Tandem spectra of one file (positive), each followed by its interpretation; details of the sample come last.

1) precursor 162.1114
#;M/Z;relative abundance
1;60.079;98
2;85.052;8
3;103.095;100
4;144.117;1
Ion formula probably C7H16NO3+. This scan alone may not settle the call. Some main peaks are unassigned, so the spectrum may be mixed. Observed at 129 s.

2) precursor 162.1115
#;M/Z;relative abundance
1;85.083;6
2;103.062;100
Ion formula probably C7H16NO3+. Observed at 130 s.

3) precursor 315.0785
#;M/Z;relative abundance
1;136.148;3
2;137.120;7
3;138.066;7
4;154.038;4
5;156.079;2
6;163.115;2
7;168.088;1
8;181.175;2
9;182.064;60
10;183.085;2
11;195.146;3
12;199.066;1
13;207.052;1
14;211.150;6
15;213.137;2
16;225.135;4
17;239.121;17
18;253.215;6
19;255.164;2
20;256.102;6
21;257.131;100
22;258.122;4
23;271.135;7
Ion formula probably C10H16N2NaO8+. This scan alone may not settle the call. Some main peaks are unassigned, so the spectrum may be mixed. Observed at 129 s.

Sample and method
Organism or sample type: Homo sapiens
Mass spectrometer: LTQ Orbitrap Velos (Thermo Scientific)
Preparation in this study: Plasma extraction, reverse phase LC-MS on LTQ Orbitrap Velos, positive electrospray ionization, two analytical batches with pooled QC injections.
Material: maternal plasma
Study: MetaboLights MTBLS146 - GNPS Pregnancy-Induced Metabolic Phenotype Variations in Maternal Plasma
